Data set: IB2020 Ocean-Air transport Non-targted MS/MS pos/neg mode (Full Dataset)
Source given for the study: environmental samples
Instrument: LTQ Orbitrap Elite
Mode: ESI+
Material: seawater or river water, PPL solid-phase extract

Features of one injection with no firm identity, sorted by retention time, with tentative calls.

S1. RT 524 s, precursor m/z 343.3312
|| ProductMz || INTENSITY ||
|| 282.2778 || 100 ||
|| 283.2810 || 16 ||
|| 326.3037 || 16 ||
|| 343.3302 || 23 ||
Ion C20H43N2O2+, likely [M+H]+ of C20H42N2O2; structure open.
Peaks:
- 282.2778 = C18H36NO+ (C2H7NO lost)
- 326.3037 = C20H40NO2+ (NH3 lost)
- 343.3302 = precursor
Possible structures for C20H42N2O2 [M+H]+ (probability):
- N-[2-(2-hydroxyethylamino)ethyl]hexadecanamide, CCCCCCCCCCCCCCCC(=O)NCCNCCO: 0.30
- CCCCCCCCCCCCCCCC(=O)N(CCN)CCO (in silico): 0.09
- other: 0.61

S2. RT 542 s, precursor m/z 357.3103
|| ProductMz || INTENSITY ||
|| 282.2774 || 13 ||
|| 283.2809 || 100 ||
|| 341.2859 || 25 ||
Best ion formula, uncertain: C20H41N2O3+. Much of the strong signal is not assigned to this ion.

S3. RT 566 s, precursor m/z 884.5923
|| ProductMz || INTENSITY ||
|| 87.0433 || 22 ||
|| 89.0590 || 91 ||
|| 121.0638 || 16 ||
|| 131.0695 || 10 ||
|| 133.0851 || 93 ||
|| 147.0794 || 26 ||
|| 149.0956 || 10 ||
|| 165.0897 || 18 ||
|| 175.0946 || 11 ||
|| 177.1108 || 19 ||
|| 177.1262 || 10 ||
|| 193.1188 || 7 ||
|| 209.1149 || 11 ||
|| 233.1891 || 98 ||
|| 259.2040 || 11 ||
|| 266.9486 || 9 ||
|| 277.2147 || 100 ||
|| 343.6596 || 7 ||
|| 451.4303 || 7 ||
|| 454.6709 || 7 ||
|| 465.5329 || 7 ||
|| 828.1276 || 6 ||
Tentatively CC(C)(C)CC(C)(C)c1ccc(OCCOCCOCCOCCOCCOCCOCCOCCOCCOCCOCCOCCOCCOCCOCCO)cc1 (C44H82O16, [M+NH4]+).
Peaks:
- 87.0433 = C4H7O2+
- 89.0590 = C4H9O2+
- 121.0638 = C8H9O+
- 131.0695 = C6H11O3+
- 133.0851 = C6H13O3+
- 147.0794 = C10H11O+
- 149.0956 = C10H13O+
- 165.0897 = C10H13O2+
- 175.0946 = C8H15O4+
- 177.1108 = C8H17O4+
- 177.1262 = C12H17O+
- 209.1149 = C12H17O3+
- 233.1891 = C16H25O+
- 259.2040 = C18H27O+
- 277.2147 = C18H29O2+
Possible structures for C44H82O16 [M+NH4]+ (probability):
- CC(C)(C)CC(C)(C)c1ccc(OCCOCCOCCOCCOCCOCCOCCOCCOCCOCCOCCOCCOCCOCCOCCO)cc1: 0.53
- other: 0.47

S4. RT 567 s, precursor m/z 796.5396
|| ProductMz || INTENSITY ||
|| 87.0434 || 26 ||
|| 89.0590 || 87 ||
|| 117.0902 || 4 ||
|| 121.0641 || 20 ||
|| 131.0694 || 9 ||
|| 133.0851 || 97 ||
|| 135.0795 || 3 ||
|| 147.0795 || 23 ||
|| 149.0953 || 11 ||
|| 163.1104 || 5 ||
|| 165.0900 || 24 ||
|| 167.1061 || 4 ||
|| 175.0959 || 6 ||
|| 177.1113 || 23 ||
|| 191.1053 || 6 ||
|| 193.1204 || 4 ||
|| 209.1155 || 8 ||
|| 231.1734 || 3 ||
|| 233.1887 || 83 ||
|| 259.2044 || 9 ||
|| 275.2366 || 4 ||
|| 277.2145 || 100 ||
Ion C40H78NO14+, likely [M+NH4]+ of C40H74O14; structure open.
Peaks:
- 87.0434 = C4H7O2+
- 89.0590 = C4H9O2+
- 121.0641 = C8H9O+
- 131.0694 = C6H11O3+
- 133.0851 = C6H13O3+
- 147.0795 = C10H11O+
- 149.0953 = C10H13O+
- 163.1104 = C11H15O+
- 165.0900 = C10H13O2+
- 167.1061 = C10H15O2+
- 175.0959 = C8H15O4+
- 177.1113 = C8H17O4+
- 191.1053 = C12H15O2+
- 193.1204 = C12H17O2+
- 209.1155 = C12H17O3+
- 233.1887 = C16H25O+
- 259.2044 = C18H27O+
- 277.2145 = C18H29O2+
Possible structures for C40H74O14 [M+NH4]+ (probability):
- Triton X-100.13, CC(C)(C)CC(C)(C)c1ccc(OCCOCCOCCOCCOCCOCCOCCOCCOCCOCCOCCOCCOCCO)cc1: 0.46
- CCCCCCCCc1ccc(OCCOCCOCCOCCOCCOCCOCCOCCOCCOCCOCCOCCOCCO)cc1: 0.13
- other: 0.41

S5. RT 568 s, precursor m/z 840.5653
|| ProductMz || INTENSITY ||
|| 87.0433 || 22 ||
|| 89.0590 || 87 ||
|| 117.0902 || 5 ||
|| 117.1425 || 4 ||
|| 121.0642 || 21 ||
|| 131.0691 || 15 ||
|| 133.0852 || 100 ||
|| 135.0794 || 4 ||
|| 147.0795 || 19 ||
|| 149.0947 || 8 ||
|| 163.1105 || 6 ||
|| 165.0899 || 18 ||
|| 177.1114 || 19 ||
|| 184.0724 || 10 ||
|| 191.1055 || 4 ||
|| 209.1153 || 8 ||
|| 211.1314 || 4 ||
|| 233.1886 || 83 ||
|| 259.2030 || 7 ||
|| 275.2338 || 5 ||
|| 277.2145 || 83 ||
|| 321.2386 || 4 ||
Ion C42H82NO15+, likely [M+NH4]+ of C42H78O15; structure open.
Peaks:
- 87.0433 = C4H7O2+
- 89.0590 = C4H9O2+
- 117.0902 = C6H13O2+
- 121.0642 = C8H9O+
- 131.0691 = C6H11O3+
- 133.0852 = C6H13O3+
- 135.0794 = C9H11O+
- 147.0795 = C10H11O+
- 149.0947 = C10H13O+
- 163.1105 = C11H15O+
- 165.0899 = C10H13O2+
- 177.1114 = C8H17O4+
- 191.1055 = C12H15O2+
- 209.1153 = C12H17O3+
- 211.1314 = C12H19O3+
- 233.1886 = C16H25O+
- 259.2030 = C18H27O+
- 277.2145 = C18H29O2+
Possible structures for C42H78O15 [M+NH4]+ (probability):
- Triton X-100.14, CC(C)(C)CC(C)(C)c1ccc(OCCOCCOCCOCCOCCOCCOCCOCCOCCOCCOCCOCCOCCOCCO)cc1: 0.30
- CCCCCCCCc1ccc(OCCOCCOCCOCCOCCOCCOCCOCCOCCOCCOCCOCCOCCOCCO)cc1: 0.15
- other: 0.55

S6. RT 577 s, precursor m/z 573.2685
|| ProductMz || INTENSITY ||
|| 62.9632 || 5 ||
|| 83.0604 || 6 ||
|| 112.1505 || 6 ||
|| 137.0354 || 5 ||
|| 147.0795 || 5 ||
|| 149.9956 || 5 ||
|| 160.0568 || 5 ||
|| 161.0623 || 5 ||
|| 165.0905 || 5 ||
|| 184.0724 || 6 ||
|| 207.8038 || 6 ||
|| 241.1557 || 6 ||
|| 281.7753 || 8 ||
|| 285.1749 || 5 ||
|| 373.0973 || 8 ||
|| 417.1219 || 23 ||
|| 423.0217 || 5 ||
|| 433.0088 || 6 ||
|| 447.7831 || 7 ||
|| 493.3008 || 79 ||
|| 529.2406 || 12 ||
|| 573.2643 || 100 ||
Neutral losses: HPO3 to 493.3008. Small ions: 165.0905 C10H13O2+, 83.0604 C4H7N2+. No formula scored well. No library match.

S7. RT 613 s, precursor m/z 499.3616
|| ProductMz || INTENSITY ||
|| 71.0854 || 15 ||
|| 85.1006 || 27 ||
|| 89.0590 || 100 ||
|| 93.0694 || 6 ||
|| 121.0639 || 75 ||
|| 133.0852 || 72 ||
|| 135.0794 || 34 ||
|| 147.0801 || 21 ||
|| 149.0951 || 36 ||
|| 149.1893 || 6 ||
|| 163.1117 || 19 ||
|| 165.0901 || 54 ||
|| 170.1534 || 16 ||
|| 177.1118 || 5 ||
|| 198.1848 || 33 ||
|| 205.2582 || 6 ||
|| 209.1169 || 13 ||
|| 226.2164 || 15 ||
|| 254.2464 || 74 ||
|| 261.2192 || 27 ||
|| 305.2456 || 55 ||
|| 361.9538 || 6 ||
Ion C28H51O7+, likely [M+H]+ of C28H50O7; structure open. Class: Phenol ethers.
Peaks:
- 71.0854 = C5H11+
- 85.1006 = C6H13+
- 93.0694 = C7H9+
- 121.0639 = C8H9O+
- 135.0794 = C9H11O+
- 147.0801 = C10H11O+
- 149.0951 = C10H13O+
- 165.0901 = C10H13O2+
- 261.2192 = C18H29O+
- 305.2456 = C20H33O2+
Possible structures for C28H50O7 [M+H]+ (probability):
- CCCCCCCCCCc1ccc(OCCOCCOCCOCCOCCOCCO)cc1: 0.29
- other: 0.71
